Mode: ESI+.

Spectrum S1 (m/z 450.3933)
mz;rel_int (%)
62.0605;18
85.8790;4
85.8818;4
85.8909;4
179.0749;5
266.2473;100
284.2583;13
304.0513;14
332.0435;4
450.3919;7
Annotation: Ion formula probably C28H52NO3+. tR 20.6 min.
Peak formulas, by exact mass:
62.0605: C2H8NO+
266.2473: C17H32NO+
284.2583: C17H34NO2+
450.3919: C28H52NO3+ (precursor)

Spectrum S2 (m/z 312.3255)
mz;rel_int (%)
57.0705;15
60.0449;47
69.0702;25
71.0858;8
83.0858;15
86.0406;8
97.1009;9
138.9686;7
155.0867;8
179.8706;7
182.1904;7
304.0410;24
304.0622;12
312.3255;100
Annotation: Ion formula probably C20H42NO+. tR 20.3 min.
Peak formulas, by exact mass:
57.0705: C4H9+
60.0449: C2H6NO+
69.0702: C5H9+
71.0858: C5H11+
83.0858: C6H11+
97.1009: C7H13+
182.1904: C12H24N+
312.3255: C20H42NO+ (precursor)

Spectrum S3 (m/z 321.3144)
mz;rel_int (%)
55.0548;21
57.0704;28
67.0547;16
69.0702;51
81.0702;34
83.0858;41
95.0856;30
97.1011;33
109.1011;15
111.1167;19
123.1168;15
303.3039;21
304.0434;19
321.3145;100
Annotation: C22H41O+; most likely C22H42O2 as [M+H-H2O]+. No structure assigned. Class: Fatty Acyls. tR 20.5 min.
Peak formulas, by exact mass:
55.0548: C4H7+
57.0704: C4H9+
67.0547: C5H7+
69.0702: C5H9+
81.0702: C6H9+
83.0858: C6H11+
95.0856: C7H11+
97.1011: C7H13+
109.1011: C8H13+
111.1167: C8H15+
123.1168: C9H15+
303.3039: C22H39+ (loss of H2O)
321.3145: C22H41O+ (precursor)

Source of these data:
Run details: method: positive ionization, MS/MS, C18 HPLC-HRMS; run type: pooled QC
Dataset: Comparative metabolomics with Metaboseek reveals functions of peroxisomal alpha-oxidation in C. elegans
